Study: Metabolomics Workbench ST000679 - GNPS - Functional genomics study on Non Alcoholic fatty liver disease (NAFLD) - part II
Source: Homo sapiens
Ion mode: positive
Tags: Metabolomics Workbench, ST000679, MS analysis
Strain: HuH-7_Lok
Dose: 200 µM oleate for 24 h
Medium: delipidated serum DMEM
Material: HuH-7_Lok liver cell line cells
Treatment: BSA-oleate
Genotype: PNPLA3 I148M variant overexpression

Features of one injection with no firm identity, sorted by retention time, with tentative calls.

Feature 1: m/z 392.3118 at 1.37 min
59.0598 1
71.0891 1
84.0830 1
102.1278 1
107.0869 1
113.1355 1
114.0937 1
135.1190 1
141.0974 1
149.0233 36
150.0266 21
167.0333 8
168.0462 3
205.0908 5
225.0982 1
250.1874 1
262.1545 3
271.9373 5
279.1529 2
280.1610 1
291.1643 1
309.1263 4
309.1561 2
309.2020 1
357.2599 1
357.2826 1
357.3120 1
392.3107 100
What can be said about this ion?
Ion formula probably C22H43NNaO3+. Another ion of the same compound would help confirm this.

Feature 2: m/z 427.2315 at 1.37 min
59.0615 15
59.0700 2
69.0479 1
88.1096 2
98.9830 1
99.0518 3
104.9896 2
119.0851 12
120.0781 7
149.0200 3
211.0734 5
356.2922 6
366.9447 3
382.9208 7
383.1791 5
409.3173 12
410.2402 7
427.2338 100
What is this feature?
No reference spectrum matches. No formula scored well. By mass alone: 119.0851 C9H11+, 59.0615 C2H7N2+.

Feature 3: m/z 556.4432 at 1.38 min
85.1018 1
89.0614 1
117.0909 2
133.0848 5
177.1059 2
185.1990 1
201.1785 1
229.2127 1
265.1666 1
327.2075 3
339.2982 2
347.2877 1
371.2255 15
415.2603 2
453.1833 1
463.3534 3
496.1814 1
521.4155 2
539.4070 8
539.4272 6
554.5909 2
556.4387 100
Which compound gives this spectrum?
Ion formula C28H62NO9+; adduct and structure open. This scan alone may not settle the call.

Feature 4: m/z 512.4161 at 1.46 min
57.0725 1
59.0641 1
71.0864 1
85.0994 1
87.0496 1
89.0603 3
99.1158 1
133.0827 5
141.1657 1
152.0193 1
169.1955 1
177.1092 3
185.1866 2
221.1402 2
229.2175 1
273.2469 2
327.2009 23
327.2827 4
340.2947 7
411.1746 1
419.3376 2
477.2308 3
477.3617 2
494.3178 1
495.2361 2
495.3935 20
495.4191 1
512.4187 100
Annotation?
Ion formula probably C26H58NO8+. This scan alone may not settle the call.

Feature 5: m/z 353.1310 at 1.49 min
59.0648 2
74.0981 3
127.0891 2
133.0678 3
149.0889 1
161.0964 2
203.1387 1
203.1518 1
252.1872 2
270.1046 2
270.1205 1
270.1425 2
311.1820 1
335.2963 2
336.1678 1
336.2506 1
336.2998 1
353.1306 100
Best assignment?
Ion formula probably C23H22KO+. Another ion of the same compound would help confirm this.

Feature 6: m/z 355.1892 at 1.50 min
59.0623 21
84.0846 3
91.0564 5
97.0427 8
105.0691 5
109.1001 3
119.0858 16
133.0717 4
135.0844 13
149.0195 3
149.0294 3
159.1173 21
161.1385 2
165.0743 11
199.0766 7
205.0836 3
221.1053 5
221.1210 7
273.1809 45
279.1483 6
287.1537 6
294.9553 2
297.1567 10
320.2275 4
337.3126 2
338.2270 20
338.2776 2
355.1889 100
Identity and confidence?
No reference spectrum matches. No formula scored well. By mass alone: 159.1173 C12H15+, 119.0858 C9H11+.

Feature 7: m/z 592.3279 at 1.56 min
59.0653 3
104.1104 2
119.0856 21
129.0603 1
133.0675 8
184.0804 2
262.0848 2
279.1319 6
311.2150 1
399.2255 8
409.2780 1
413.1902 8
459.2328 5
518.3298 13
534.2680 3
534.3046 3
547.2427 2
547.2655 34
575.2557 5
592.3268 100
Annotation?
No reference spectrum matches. No formula scored well. Precursor loses C2H2O3 to 518.3298. By mass alone: 119.0856 C9H11+.

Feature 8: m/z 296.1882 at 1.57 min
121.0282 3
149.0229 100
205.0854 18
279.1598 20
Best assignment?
[M+NH4]+ of C16H22O4; probably Dibutyl phthalate, CCCCOC(=O)c1ccccc1C(=O)OCCCC or a near isomer. Likely class: Benzene and substituted derivatives. (p = 0.90).
Chance of each structure for C16H22O4 [M+NH4]+: Dibutyl phthalate, CCCCOC(=O)c1ccccc1C(=O)OCCCC, p=0.45; Diisobutyl phthalate, CC(C)COC(=O)c1ccccc1C(=O)OCC(C)C, p=0.03; none of these, p=0.52
Peak formulas, by exact mass: 149.0229 C8H5O3+; 279.1598 C16H23O4+ (loss of NH3)

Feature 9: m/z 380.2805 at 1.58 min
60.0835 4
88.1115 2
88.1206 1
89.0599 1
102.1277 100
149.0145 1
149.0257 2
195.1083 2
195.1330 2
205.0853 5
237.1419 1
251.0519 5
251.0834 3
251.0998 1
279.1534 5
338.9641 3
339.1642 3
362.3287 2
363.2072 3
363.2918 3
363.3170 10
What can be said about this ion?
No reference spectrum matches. Tentative formulas, best first: C22H38NO4+ (score 0.27, explains 39%). By mass alone: 102.1277 C6H16N+.

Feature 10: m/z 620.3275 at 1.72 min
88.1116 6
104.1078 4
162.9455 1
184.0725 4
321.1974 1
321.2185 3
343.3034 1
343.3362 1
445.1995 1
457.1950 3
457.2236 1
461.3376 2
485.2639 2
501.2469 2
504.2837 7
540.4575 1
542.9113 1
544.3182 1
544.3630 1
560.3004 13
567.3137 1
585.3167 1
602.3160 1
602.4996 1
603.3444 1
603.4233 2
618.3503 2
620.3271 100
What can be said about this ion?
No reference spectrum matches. No formula scored well. By mass alone: 104.1078 C5H14NO+, 88.1116 C5H14N+.

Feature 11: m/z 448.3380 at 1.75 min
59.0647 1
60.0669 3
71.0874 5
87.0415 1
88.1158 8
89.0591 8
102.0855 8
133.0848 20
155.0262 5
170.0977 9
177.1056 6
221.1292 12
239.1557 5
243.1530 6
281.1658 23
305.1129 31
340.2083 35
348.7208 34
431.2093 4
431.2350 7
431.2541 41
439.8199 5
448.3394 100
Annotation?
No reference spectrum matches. No formula scored well. By mass alone: 170.0977 C12H12N+, 89.0591 C4H9O2+.

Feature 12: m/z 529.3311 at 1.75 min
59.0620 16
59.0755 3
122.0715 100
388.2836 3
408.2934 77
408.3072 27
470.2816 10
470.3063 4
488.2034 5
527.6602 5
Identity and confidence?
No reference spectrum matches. Tentative formulas, best first: C27H49N2O6S+ (score 0.10, explains 75%).

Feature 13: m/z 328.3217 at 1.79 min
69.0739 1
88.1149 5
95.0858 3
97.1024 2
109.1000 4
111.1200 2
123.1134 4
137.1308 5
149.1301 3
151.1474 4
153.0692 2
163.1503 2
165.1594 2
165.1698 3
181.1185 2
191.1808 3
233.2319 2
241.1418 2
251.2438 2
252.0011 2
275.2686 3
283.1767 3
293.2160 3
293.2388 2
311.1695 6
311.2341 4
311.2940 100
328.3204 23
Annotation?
Ion formula probably C20H42NO2+. Another ion of the same compound would help confirm this. (p = 0.70).
Peak formulas, by exact mass: 109.1000 C8H13+; 151.1474 C11H19+; 311.2940 C20H39O2+ (loss of NH3); 328.3204 precursor

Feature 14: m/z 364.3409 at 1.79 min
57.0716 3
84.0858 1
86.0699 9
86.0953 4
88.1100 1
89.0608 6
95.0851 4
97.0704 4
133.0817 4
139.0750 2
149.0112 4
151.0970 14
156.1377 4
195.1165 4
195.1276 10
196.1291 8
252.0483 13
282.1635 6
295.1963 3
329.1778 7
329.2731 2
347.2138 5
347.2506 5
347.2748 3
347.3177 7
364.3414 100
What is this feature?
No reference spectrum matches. No formula scored well. By mass alone: 95.0851 C7H11+, 89.0608 C4H9O2+, 86.0953 C5H12N+.

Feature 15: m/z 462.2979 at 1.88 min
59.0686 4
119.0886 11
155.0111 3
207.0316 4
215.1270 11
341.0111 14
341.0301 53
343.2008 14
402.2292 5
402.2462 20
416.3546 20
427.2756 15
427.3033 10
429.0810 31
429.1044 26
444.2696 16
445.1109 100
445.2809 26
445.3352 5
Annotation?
Ion formula probably C23H45NO6P+. Another ion of the same compound would help confirm this.

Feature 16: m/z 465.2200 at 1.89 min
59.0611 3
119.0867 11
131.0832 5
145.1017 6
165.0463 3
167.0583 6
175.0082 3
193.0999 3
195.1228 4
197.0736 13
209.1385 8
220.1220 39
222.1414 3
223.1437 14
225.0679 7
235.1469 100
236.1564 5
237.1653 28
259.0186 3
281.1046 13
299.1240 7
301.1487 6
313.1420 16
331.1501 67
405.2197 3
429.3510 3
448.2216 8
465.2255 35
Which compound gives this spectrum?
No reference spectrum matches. No formula scored well. By mass alone: 145.1017 C11H13+, 119.0867 C9H11+.

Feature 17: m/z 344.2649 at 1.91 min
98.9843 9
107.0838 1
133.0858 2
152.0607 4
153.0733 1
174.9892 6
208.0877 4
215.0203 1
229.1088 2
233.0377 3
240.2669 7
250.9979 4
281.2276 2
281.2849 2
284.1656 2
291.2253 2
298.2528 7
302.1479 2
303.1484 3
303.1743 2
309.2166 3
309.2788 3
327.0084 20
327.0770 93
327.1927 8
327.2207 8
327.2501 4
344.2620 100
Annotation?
Ion formula probably C19H38NO2S+. Some main peaks are unassigned, so the spectrum may be mixed.

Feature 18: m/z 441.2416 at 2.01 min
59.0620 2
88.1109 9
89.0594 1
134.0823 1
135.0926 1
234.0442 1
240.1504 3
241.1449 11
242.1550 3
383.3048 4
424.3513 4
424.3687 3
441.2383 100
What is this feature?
Ion formula probably C25H38KO4+. Another ion of the same compound would help confirm this.

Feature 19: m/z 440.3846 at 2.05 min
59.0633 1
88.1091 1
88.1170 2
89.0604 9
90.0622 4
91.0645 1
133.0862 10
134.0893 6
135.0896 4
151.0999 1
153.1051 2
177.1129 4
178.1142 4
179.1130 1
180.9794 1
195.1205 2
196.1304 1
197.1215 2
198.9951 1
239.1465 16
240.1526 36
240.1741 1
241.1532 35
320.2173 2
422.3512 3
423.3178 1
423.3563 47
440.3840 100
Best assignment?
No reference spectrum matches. No formula scored well. Precursor loses NH3 to 423.3563. By mass alone: 89.0604 C4H9O2+.
